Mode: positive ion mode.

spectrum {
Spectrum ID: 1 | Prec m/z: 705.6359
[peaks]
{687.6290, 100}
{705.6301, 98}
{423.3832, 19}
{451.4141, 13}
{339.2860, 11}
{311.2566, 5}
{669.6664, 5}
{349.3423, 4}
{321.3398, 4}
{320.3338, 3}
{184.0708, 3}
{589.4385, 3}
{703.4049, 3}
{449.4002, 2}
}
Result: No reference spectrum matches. Ranked ion formulas (unconfirmed): C45H85O5+ 0.79. Top candidate: [M+H]+ of C45H84O5. If C45H85O5+: main product ions: 687.6290 C45H83O4+, 451.4141 C29H55O3+, 423.3832 C27H51O3+, 311.2566 C19H35O3+. RT = 559 s

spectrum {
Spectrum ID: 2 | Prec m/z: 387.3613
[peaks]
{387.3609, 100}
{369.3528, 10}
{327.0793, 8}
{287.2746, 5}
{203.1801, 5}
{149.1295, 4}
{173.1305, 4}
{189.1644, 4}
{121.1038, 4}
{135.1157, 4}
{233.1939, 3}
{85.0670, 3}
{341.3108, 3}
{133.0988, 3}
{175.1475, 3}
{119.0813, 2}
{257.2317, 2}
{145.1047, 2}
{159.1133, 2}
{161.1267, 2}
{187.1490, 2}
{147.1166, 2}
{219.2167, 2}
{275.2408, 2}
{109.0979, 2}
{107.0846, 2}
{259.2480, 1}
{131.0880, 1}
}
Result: Composition C27H47O+; not identified further. RT = 561 s

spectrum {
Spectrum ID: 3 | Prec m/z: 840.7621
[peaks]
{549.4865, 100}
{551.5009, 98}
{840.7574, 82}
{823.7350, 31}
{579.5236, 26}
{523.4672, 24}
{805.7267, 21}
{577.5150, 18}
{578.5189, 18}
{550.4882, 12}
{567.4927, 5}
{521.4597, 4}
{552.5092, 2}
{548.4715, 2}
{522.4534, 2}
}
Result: Best ion formula, uncertain: C51H100NO7+. What was isolated is the M+2 isotope of that ion. (p = 0.56). RT = 557 s

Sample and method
Study design: Huh-7 (HuH-7 Lok) hepatoma cells with stable overexpression or shRNA knockdown of NAFLD-associated genes (GCKR, PPP1R3B, TM6SF2) were lipid-starved and loaded with oleic acid. Untargeted lipidomics compares each modified line with its vector or non-targeting control.
Method: positive mode QTOF lipidomics
Run type: pooled QC
Project: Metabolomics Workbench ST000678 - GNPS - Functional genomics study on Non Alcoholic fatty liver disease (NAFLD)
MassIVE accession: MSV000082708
